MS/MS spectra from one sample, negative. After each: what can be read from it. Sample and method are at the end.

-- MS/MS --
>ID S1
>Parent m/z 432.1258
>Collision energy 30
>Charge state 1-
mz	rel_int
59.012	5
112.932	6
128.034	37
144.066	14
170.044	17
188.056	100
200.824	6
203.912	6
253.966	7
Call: No confident formula. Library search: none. Retention time: 2.1 min.

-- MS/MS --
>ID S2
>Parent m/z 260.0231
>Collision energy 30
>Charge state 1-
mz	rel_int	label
69.933	11
72.885	2
79.956	6
85.999	2
96.910	2
101.004	3
111.007	2
114.018	2
119.048	16	C8H7O-
128.034	6	C5H6NO3-
180.065	63	C9H10NO3- (loss of SO3)
181.068	4
185.999	5
199.007	57
200.009	2
202.047	5
215.001	20	C8H7O5S- (loss of CH3NO)
217.988	4
260.023	100	C9H10NO6S- precursor
Call: Tentative composition C9H10NO6S-. The call may need more than this one scan. Retention time: 2.1 min.

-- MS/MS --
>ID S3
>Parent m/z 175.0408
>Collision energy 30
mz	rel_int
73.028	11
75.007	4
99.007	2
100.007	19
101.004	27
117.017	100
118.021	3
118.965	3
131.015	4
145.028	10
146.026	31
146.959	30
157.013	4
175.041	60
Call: Losses from the precursor: CH2O to 145.028, C2H5NO2 to 100.007. No confident formula. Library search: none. Retention time: 2.2 min.

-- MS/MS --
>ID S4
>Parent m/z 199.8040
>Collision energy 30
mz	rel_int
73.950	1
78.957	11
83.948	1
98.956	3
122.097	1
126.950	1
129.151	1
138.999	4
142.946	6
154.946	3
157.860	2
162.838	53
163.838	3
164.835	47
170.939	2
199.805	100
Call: Likely inorganic or metal-containing ion. Retention time: 2.2 min.

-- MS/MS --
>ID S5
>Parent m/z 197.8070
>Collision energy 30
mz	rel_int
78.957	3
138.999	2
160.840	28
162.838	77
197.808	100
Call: Likely inorganic or metal-containing ion. A better scan would help confirm this. Retention time: 2.2 min.

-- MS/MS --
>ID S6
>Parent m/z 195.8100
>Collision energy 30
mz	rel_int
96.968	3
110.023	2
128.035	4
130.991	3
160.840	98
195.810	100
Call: Likely inorganic or metal-containing ion. Retention time: 2.2 min.

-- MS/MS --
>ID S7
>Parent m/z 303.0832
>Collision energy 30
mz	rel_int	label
58.028	9
96.007	36	C4H2NO2-
96.991	3
110.023	100	C5H4NO2-
111.026	8
115.001	4
127.051	4
128.034	93	C5H6NO3-
129.038	5
132.029	3
146.045	20	C5H8NO4-
155.045	12	C6H7N2O3-
169.062	3
182.046	13
187.072	4
196.060	5	C9H10NO4-
226.035	4	C9H8NO6- (loss of C2H7NO2)
240.050	10	C10H10NO6- (loss of CH5NO2)
241.056	6
268.000	2
284.042	2
285.075	8
Call: Likely spaglumic acid, CC(=O)NC(CC(=O)O)C(=O)NC(CCC(=O)O)C(=O)O or a close isomer (C11H16N2O8, [M-H]-). Class: Carboxylic acids and derivatives. Retention time: 2.2 min.
Candidates for C11H16N2O8 [M-H]-, with the chance of each: spaglumic acid, CC(=O)NC(CC(=O)O)C(=O)NC(CCC(=O)O)C(=O)O: 0.72; CC(=O)NC(CC(=O)NC(CCC(=O)O)C(=O)O)C(=O)O: 0.15; other: 0.13

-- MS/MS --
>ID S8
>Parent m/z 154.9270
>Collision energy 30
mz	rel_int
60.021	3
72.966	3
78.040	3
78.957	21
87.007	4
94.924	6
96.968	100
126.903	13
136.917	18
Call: Likely inorganic or metal-containing ion. Retention time: 2.2 min.

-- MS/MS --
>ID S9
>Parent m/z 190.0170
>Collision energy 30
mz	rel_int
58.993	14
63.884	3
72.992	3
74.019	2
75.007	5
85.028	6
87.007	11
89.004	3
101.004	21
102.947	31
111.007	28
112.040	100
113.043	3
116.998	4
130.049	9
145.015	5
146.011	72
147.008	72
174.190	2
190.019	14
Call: No confident formula. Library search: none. Retention time: 2.4 min.

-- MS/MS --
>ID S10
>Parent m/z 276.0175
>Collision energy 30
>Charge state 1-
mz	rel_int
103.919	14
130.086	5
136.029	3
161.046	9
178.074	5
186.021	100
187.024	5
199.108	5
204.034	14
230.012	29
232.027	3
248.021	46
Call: Losses from the precursor: CO to 248.021. Candidate ion formulas, none certain: C9H10NO7S- (46% of fragment height). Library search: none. Retention time: 2.5 min.

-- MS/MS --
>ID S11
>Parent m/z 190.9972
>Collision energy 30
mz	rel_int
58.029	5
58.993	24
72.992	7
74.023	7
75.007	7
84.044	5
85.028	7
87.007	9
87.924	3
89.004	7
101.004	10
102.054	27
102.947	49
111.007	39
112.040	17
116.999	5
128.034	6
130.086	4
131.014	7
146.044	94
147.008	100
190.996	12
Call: Tentative composition C9H3O5-. Some main peaks are unassigned, so the spectrum may be mixed. Retention time: 2.5 min.

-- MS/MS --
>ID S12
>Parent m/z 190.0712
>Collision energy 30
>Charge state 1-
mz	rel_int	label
58.028	3
58.993	7
68.049	3
74.023	6	C2H4NO2-
75.007	3
84.044	3
87.007	4
89.023	4
101.004	13
102.054	27	C4H8NO2- (loss of C3H4O3)
102.947	27
111.007	10	C5H3O3- (loss of C2H9NO2)
112.039	13	C5H6NO2- (loss of C2H6O3)
116.999	3
131.014	2
145.014	5	C5H5O5- (loss of C2H7N)
146.044	100	C5H8NO4- (loss of C2H4O)
147.008	43
190.070	17	C7H12NO5- precursor
Call: Ion C7H12NO5-, likely [M-H]- of C7H13NO5; structure open. Class: Carboxylic acids and derivatives. Retention time: 2.6 min.

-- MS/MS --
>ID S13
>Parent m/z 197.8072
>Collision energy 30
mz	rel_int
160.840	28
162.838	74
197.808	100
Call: Likely inorganic or metal-containing ion. Retention time: 2.9 min.

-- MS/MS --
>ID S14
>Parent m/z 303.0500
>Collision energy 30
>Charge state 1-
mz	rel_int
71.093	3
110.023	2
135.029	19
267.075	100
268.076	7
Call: Ion formula C10H12ClN4O5-; adduct and structure open. Another ion of the same compound would help confirm this. Retention time: 2.9 min.

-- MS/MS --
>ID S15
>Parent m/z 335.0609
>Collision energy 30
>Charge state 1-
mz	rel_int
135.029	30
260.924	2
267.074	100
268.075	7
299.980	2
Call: Ion formula C11H12N4NaO7-; adduct and structure open. Another ion of the same compound would help confirm this. Retention time: 3.0 min.

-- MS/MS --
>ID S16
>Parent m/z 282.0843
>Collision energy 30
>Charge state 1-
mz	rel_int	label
133.013	3
150.042	100	C5H4N5O-
151.044	2
282.086	20
Call: [M-H]- of C10H13N5O5; best candidate, uncertain: Guanosine, Nc1nc2c(ncn2C2OC(CO)C(O)C2O)c(=O)[nH]1. Class: Purine nucleosides. Retention time: 3.0 min.
Candidates for C10H13N5O5 [M-H]-, with the chance of each: Guanosine, Nc1nc2c(ncn2C2OC(CO)C(O)C2O)c(=O)[nH]1: 0.65; Crotonoside, Nc1nc(O)nc2c1ncn2C1OC(CO)C(O)C1O: 0.06; other: 0.29

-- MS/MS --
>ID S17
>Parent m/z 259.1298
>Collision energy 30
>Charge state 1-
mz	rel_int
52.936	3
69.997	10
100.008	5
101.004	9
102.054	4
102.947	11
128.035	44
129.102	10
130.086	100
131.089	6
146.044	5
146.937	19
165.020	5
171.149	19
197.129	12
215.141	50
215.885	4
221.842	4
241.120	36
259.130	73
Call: Losses from the precursor: C5H7NO3 to 130.086. No confident formula. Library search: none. Retention time: 3.0 min.

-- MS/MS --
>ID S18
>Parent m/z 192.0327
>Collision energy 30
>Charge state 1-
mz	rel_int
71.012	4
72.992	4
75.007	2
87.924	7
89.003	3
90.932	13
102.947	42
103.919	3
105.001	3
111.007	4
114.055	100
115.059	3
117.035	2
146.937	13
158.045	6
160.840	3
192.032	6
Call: No confident formula. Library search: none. Retention time: 3.0 min.

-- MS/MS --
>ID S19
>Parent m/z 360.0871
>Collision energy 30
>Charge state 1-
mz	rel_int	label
74.023	3
80.891	3
116.015	4
125.034	3
128.034	4
129.996	5	C4H4NO2S-
134.047	5
143.045	30	C5H7N2O3-
155.083	5
160.006	100	C5H6NO3S-
177.033	4
181.061	19
207.078	8
226.118	5	C10H16N3O3-
234.089	4
251.066	4
263.100	3
264.099	5
295.738	3
308.090	8
Call: Tentative composition C13H18N3O7S-. Retention time: 3.1 min.
Candidates for C13H19N3O7S [M-H]-, with the chance of each: O=C(O)CNC(=O)C1CSCCC(=O)NC(C(=O)O)CCC(=O)N1: 0.26; C=CC(=O)NC(CCC(=O)NC(CS)C(=O)NCC(=O)O)C(=O)O (in silico): 0.08; other: 0.66

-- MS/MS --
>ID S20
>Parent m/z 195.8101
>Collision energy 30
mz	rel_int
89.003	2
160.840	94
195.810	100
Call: Likely inorganic or metal-containing ion. Retention time: 3.1 min.

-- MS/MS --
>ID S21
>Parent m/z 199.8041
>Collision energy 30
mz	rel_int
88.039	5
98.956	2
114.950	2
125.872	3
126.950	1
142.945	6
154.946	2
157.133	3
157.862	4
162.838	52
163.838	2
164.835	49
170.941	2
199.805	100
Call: Likely inorganic or metal-containing ion. Retention time: 3.1 min.

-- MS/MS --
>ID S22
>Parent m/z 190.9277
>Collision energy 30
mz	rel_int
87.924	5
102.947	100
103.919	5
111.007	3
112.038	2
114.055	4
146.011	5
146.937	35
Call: Likely inorganic or metal-containing ion. Retention time: 3.2 min.

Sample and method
Organism or sample type: Homo sapiens
MS platform: Agilent 6545 QTOF
Preparation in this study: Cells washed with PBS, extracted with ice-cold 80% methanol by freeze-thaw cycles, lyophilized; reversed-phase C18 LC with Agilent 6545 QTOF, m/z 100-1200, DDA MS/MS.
Genotype: KDM2B knockdown (shKDM2B)
Material: breast cancer cells
Strain: MDA-MB-231
Extract: 80% methanol
Sample: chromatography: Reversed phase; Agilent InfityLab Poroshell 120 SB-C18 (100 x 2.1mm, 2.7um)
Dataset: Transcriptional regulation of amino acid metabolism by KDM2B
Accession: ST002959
